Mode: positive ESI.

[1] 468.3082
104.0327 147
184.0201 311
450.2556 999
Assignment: Composition C22H47NO7P+; not identified further. This scan alone may not settle the call. Much of the strong signal is not assigned to this ion. Retention time: 6.1 min.

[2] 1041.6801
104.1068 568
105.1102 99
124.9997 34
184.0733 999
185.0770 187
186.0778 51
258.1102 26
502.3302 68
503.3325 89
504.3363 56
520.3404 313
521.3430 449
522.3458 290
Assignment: Ion formula probably C52H101N2O14P2+. The selected precursor is its M+2 isotope peak. Confidence 0.66. Retention time: 6.9 min.

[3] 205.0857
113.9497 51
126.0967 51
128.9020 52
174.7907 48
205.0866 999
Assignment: Ion formula probably C12H13O3+. Retention time: 6.3 min.

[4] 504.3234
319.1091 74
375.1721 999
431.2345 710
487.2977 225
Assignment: Ion formula probably C29H47NO4P+. Confidence 0.59. Retention time: 5.9 min.
Candidates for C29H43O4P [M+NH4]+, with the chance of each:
CC(C)(C)c1cc2c(c(C(C)(C)C)c1)OP(=O)(O)Oc1c(cc(C(C)(C)C)cc1C(C)(C)C)C2 (0.47)
something else (0.53)
Fragment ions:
487.2977 C29H44O4P+ loss of NH3
431.2345 C25H36O4P+ loss of C4H11N
375.1721 C21H28O4P+
319.1091 C17H20O4P+

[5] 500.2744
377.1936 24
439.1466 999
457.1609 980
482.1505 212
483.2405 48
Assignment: Composition C23H44NNaO7P+; not identified further. This scan alone may not settle the call. Much of the strong signal is not assigned to this ion. Retention time: 7.1 min.

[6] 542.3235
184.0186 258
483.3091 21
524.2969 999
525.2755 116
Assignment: Ion formula probably C28H49NO7P+. Much of the strong signal is not assigned to this ion. Retention time: 6.1 min.

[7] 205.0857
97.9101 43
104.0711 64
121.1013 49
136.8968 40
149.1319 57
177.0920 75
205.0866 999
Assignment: Ion formula probably C12H13O3+. Retention time: 5.8 min.

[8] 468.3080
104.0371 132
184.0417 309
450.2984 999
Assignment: Composition C22H47NO7P+; not identified further. Class: Glycerophospholipids. This scan alone may not settle the call. Confidence 0.90. Retention time: 6.3 min.
Fragment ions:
450.2984 C22H45NO6P+ loss of H2O

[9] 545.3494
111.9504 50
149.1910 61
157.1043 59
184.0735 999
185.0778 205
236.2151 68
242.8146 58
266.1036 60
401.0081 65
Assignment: Ion formula probably C31H50N2O4P+. This ion alone may not settle the call. Confidence 0.66. Retention time: 6.2 min.
Fragment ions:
184.0735 C5H15NO4P+

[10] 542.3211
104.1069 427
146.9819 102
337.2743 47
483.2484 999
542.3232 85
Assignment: C26H50NNaO7P+; most likely C26H50NO7P as [M+Na]+. No structure assigned. Class: Glycerophospholipids. Confidence 0.97. Retention time: 7.1 min.
Fragment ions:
542.3232 C26H50NNaO7P+ (precursor)
483.2484 C23H41NaO7P+ loss of C3H9N
337.2743 C21H37O3+
146.9819 C2H5NaO4P+
104.1069 C5H14NO+

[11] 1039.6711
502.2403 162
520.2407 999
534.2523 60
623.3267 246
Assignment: Ion formula probably C52H101N2O14P2+. This scan alone may not settle the call. Much of the strong signal is not assigned to this ion. Retention time: 6.9 min.

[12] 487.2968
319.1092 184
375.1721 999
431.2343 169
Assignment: [M+H]+ of C29H43O4P; best candidate, uncertain: CC(C)(C)c1cc2c(c(C(C)(C)C)c1)OP(=O)(O)Oc1c(cc(C(C)(C)C)cc1C(C)(C)C)C2. Confidence 0.54. Retention time: 5.9 min.
Candidates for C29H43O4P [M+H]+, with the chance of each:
CC(C)(C)c1cc2c(c(C(C)(C)C)c1)OP(=O)(O)Oc1c(cc(C(C)(C)C)cc1C(C)(C)C)C2 (0.54)
CC(C)(C)c1ccc2c(C(C)(C)C)c1Cc1c(C(C)(C)C)ccc(c1C(C)(C)C)OP(=O)(O)O2 (0.04)
COP1(=O)Oc2c(cc(C(C)(C)C)cc2C(C)(C)C)-c2cc(C(C)(C)C)cc(C(C)(C)C)c2O1 (0.04)
CC(C)(C)c1cc2c(c(C(C)(C)C)c1)Cc1c(cc(C(C)(C)C)cc1C(C)(C)C)OP(=O)(O)O2 (0.04)
something else (0.34)
Fragment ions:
431.2343 C25H36O4P+ loss of C4H8
375.1721 C21H28O4P+
319.1092 C17H20O4P+

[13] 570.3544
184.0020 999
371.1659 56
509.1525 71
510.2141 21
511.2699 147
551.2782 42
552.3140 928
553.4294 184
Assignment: Ion formula probably C30H53NO7P+. This scan alone may not settle the call. Retention time: 6.8 min.

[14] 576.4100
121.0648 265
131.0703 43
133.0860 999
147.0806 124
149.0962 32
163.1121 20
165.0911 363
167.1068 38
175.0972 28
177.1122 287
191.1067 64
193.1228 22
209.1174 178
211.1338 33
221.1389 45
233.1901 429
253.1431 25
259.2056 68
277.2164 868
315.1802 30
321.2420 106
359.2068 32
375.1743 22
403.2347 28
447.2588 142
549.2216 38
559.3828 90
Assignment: [M+NH4]+ of C30H54O9; best candidate, uncertain: Anapoe-X-114, CC(C)(C)CC(C)(C)c1ccc(OCCOCCOCCOCCOCCOCCOCCOCCO)cc1. Class: Benzene and substituted derivatives. Confidence 0.61. Retention time: 6.0 min.
Candidates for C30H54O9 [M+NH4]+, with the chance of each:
Anapoe-X-114, CC(C)(C)CC(C)(C)c1ccc(OCCOCCOCCOCCOCCOCCOCCOCCO)cc1 (0.61)
something else (0.39)
Fragment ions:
559.3828 C30H55O9+ loss of NH3
447.2588 C22H39O9+
277.2164 C18H29O2+
259.2056 C18H27O+
233.1901 C16H25O+
221.1389 C10H21O5+
209.1174 C12H17O3+
191.1067 C12H15O2+
177.1122 C8H17O4+
165.0911 C10H13O2+
147.0806 C10H11O+
133.0860 C6H13O3+
131.0703 C6H11O3+
121.0648 C8H9O+

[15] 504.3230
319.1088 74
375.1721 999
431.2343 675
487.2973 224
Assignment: Ion formula probably C29H47NO4P+. Confidence 0.59. Retention time: 6.0 min.
Candidates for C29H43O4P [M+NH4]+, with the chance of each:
CC(C)(C)c1cc2c(c(C(C)(C)C)c1)OP(=O)(O)Oc1c(cc(C(C)(C)C)cc1C(C)(C)C)C2 (0.47)
something else (0.53)
Fragment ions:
487.2973 C29H44O4P+ loss of NH3
431.2343 C25H36O4P+ loss of C4H11N
375.1721 C21H28O4P+
319.1088 C17H20O4P+

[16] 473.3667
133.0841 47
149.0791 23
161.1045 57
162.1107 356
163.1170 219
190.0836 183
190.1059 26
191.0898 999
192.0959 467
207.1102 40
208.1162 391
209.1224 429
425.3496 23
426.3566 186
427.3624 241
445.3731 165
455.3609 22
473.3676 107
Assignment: Precursor loses CO to 445.3731, CH2O2 to 427.3624. Retention time: 7.0 min.

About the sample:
Organism or sample type: Homo sapiens
MS platform: LTQ Velos ETD
Sample: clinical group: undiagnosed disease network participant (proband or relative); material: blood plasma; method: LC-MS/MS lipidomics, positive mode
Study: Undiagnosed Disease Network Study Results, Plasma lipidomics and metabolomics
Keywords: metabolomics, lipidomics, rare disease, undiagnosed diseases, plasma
